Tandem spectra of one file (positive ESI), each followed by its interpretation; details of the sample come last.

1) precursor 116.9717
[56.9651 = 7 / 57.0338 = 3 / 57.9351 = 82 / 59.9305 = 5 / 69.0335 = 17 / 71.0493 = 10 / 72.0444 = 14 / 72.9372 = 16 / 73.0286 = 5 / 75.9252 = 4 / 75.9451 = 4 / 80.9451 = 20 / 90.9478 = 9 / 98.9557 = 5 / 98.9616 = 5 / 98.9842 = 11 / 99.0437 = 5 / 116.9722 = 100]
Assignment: Likely inorganic or metal-containing ion. It comes off at 0.5 min.

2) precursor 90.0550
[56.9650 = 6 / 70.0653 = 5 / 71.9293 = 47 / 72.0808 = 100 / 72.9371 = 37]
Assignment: Best ion formula, uncertain: C3H8NO2+. Much of the strong signal is not assigned to this ion. It comes off at 0.5 min.

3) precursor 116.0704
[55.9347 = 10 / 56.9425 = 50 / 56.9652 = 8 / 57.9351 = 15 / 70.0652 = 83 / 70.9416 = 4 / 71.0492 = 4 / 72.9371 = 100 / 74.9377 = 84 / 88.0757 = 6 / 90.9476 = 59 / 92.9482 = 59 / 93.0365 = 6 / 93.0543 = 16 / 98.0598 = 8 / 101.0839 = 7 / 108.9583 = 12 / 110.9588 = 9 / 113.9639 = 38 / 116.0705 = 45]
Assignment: Peaks explained: 98.0598 C5H8NO+, 88.0757 C4H10NO+, 70.0652 C4H8N+. [M+H]+ of C5H9NO2, probably Proline, O=C(O)C1CCCN1. Much of the strong signal is not assigned to this ion. It comes off at 0.5 min.

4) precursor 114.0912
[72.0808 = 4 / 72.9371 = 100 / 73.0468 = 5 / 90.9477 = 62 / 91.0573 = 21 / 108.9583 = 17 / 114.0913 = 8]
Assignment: Best ion formula, uncertain: C6H12NO+. Much of the strong signal is not assigned to this ion. It comes off at 0.5 min.

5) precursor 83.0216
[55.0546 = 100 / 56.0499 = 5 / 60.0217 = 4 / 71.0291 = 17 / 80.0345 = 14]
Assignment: Best ion formula, uncertain: CH4N2NaO+. Much of the strong signal is not assigned to this ion. It comes off at 0.6 min.

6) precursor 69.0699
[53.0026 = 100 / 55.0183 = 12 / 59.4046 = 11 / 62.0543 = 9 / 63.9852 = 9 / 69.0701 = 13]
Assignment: Best ion formula, uncertain: C5H9+. This scan alone may not settle the call. It comes off at 0.6 min.

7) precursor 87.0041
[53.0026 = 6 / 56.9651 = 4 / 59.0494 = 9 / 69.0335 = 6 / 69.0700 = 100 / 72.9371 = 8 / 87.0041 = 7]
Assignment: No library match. No confident formula. It comes off at 0.6 min.

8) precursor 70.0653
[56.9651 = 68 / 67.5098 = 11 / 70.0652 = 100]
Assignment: The ion is C4H8N+. May be an in-source fragment. It comes off at 0.6 min.

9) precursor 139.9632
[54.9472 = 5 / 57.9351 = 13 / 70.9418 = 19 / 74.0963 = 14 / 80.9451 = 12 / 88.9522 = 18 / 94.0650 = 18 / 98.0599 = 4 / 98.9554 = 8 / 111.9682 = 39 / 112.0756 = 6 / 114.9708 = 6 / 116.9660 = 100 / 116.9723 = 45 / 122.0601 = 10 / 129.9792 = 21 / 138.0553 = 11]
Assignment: Likely inorganic or metal-containing ion. It comes off at 0.6 min.

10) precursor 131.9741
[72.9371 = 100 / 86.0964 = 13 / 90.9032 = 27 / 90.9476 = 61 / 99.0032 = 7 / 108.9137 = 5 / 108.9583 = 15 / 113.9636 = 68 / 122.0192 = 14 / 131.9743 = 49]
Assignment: Likely inorganic or metal-containing ion. It comes off at 0.7 min.

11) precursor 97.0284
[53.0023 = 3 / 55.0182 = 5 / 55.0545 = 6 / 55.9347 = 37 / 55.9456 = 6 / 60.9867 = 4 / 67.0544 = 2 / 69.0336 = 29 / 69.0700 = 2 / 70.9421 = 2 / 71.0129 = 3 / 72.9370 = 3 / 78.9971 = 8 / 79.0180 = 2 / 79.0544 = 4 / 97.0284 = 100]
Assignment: Peaks explained: 69.0336 C4H5O+, 55.0182 C3H3O+, 53.0023 C3HO+. Best ion formula, uncertain: C5H5O2+. It comes off at 0.7 min.

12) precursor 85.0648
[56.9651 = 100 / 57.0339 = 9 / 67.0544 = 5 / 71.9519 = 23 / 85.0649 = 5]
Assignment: Fragment formulas: 67.0544 C5H7+, 57.0339 C3H5O+. C5H9O+; most likely C5H8O as [M+H]+. No structure assigned. Much of the strong signal is not assigned to this ion. It comes off at 0.7 min.

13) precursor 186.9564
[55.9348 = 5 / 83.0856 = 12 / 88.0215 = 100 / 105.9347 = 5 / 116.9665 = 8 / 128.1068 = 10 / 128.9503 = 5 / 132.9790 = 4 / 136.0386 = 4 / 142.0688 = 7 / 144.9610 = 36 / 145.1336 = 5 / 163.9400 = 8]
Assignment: Likely inorganic or metal-containing ion. It comes off at 0.7 min.

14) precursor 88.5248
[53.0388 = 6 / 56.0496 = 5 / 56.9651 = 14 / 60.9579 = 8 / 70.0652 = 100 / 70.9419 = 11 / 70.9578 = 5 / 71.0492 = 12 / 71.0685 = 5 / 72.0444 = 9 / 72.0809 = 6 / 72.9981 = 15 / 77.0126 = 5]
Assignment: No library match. No confident formula. It comes off at 0.8 min.

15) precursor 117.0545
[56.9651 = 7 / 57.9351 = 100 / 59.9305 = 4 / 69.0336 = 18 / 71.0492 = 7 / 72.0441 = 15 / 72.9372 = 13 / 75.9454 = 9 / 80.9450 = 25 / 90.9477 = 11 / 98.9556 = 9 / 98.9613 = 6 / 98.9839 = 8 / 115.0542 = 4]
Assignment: Fragment formulas: 71.0492 C4H7O+, 69.0336 C4H5O+. C5H9O3+; most likely C5H8O3 as [M+H]+. No structure assigned. It comes off at 0.8 min.

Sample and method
Source: Homo sapiens
Method: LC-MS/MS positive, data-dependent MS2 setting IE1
Material: meconium
Study: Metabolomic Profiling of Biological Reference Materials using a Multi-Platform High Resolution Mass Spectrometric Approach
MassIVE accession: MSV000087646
